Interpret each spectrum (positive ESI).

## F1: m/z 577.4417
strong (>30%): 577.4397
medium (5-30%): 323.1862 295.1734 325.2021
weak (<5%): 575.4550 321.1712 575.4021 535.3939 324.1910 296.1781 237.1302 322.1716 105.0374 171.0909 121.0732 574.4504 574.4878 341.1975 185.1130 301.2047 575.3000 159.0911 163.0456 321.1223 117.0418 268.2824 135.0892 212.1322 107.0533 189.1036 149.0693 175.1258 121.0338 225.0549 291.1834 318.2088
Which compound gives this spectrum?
Neutral losses: C3H6 to 535.3939. By mass alone: 159.0911 C10H11N2+. Retention time: 610 s.

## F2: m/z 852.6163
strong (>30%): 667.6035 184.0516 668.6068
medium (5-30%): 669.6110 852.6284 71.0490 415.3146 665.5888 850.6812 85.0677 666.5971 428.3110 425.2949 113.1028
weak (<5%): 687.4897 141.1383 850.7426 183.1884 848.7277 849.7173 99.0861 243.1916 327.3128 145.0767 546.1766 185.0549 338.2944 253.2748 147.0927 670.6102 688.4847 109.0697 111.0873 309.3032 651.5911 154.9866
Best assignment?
Best ion formula, uncertain: C48H87NO9P+. Retention time: 577 s.
Peaks:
  667.6035 C45H79O3+
  666.5971 C41H81NO3P+
  665.5888 C45H77O3+
  71.0490 C4H7O+

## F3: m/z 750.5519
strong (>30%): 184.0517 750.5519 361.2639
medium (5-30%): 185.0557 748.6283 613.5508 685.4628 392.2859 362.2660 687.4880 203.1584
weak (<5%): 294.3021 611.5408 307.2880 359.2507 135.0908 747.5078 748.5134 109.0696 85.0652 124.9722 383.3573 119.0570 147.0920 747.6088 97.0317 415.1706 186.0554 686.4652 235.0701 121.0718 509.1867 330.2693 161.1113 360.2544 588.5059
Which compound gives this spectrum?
Likely the lipid HexCer 35:2;O3 (C41H77NO9, [M+Na]+). Another ion of the same compound would help confirm this. Retention time: 557 s.
Peaks:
  750.5519 C41H77NNaO9+ precursor
  613.5508 C39H74NaO3+
  184.0517 C12H8O2+•

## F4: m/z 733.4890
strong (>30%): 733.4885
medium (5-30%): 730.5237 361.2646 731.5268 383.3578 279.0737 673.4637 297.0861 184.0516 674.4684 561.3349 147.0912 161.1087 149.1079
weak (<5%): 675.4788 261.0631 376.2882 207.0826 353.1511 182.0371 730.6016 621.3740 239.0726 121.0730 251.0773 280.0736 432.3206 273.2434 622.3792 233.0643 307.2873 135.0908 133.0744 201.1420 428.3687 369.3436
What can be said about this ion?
By mass alone: 149.1079 C9H13N2+, 147.0912 C9H11N2+. Retention time: 596 s.

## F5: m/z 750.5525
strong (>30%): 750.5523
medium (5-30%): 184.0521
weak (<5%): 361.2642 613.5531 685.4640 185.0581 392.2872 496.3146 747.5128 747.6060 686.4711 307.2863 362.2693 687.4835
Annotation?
Tentatively the lipid HexCer 35:2;O3 (C41H77NO9, [M+Na]+). Another ion of the same compound would help confirm this. Retention time: 555 s.
Peaks:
  750.5523 C41H77NNaO9+ precursor
  613.5531 C39H74NaO3+
  184.0521 C12H8O2+•

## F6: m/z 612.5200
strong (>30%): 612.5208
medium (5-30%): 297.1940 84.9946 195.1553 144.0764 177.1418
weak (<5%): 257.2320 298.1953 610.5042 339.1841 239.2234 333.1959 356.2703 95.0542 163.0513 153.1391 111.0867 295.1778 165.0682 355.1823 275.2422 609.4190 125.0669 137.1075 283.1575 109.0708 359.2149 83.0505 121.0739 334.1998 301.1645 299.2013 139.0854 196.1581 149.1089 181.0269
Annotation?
By mass alone: 153.1391 C9H17N2+, 144.0764 C5H10N3O2+, 137.1075 C8H13N2+. Retention time: 548 s.

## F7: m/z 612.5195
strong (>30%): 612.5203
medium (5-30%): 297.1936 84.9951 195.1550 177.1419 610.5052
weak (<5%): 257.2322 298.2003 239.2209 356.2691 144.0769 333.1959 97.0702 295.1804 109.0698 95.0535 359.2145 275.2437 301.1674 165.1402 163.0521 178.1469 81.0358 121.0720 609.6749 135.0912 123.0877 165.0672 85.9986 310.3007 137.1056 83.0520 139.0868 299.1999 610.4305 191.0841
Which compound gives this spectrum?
By mass alone: 144.0769 C5H10N3O2+, 135.0912 C8H11N2+. Retention time: 546 s.

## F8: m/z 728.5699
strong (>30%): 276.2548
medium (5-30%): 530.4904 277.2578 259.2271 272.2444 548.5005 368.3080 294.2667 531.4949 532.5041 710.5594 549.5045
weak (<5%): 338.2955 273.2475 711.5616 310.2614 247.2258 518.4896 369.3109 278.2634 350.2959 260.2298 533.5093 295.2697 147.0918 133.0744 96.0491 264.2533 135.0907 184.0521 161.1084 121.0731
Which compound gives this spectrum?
Best ion formula, uncertain: C41H78NO9+. A better scan would help confirm this. Retention time: 554 s.

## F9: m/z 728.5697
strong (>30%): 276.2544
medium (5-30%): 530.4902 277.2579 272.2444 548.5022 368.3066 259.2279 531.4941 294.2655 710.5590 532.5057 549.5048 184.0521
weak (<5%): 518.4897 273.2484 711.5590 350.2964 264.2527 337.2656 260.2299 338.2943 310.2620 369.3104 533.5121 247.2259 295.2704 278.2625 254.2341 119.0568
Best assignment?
Best ion formula, uncertain: C41H78NO9+. A better scan would help confirm this. Retention time: 553 s.

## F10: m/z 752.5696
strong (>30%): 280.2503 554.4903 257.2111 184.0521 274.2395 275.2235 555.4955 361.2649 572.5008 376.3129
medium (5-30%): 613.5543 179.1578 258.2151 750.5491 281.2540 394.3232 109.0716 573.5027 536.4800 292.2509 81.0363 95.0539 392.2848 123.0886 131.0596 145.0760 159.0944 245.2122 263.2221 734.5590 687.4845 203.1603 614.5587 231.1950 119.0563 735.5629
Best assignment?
Best ion formula, uncertain: C43H78NO9+. Retention time: 561 s.

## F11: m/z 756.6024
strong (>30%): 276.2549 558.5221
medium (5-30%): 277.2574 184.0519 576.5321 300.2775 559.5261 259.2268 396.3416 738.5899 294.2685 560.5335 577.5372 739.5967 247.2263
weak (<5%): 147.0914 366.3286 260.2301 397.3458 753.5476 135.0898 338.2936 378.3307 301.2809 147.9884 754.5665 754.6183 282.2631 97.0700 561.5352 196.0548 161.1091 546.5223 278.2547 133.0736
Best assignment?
Best ion formula, uncertain: C43H82NO9+. A better scan would help confirm this. Retention time: 593 s.

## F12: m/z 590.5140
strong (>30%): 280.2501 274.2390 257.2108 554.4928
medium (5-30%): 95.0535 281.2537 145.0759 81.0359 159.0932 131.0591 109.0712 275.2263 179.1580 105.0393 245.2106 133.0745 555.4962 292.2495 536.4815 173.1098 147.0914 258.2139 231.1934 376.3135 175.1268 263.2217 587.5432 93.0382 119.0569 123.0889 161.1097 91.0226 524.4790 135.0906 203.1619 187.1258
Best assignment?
Neutral losses: 2 H2O to 554.4928, 3 H2O to 536.4815. By mass alone: 147.0914 C9H11N2+, 145.0759 C9H9N2+. Retention time: 603 s.

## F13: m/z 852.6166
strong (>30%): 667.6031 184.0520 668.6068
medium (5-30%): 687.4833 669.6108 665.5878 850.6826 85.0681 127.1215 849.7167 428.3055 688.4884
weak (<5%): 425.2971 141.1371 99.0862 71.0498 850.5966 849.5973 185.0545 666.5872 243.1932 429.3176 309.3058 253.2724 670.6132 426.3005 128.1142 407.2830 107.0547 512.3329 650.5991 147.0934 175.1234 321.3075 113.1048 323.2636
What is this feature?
Best ion formula, uncertain: C48H87NO9P+. Retention time: 543 s.
Peaks:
  667.6031 C45H79O3+
  665.5878 C45H77O3+

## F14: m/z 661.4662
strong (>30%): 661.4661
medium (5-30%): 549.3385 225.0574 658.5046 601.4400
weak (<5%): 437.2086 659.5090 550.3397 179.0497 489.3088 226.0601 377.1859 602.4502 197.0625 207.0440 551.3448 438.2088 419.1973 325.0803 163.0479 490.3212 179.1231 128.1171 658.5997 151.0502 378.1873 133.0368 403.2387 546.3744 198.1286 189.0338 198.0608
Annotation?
Best ion formula, uncertain: C37H66NaO8+. Retention time: 610 s.

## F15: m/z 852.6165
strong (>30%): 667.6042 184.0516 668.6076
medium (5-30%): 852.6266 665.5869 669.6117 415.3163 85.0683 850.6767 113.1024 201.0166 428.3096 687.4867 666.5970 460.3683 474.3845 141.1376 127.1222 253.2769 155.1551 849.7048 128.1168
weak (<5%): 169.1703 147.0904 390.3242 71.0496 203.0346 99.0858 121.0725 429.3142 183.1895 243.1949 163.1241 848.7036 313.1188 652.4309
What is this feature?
Best ion formula, uncertain: C48H87NO9P+. Retention time: 576 s.
Peaks:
  667.6042 C45H79O3+
  666.5970 C41H81NO3P+
  665.5869 C45H77O3+
  201.0166 C4H10O7P+
  71.0496 C4H7O+

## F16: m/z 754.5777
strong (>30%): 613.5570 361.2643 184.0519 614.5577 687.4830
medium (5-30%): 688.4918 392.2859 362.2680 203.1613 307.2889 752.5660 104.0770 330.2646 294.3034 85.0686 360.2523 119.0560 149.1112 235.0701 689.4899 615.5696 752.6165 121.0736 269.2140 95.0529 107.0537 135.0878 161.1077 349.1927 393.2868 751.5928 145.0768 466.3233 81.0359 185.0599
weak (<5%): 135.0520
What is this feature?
Tentatively the lipid PE O-38:4 (C43H80NO7P, [M+H]+). Retention time: 547 s.
Peaks:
  615.5696 C41H75O3+
  613.5570 C41H73O3+
  360.2523 C22H34NO3+
  349.1927 C20H30O3P+
  330.2646 C18H36NO4+
  185.0599 C12H9O2+

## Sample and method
Organism: Sarcophyton glaucum
Mass spectrometer: maXis
Preparation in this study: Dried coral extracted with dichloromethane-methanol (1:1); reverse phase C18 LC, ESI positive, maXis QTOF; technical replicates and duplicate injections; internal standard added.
Sample metadata: extract: dichloromethane-methanol (1:1); latitude and longitude as deposited: 7.31 N, 134.52 E; material: soft coral crude extract; strain: S. glaucum clade F; setting: KB Channel; method: C18 reverse phase, ESI positive, maXis
Title: Sarcophyton coral samples from Palau
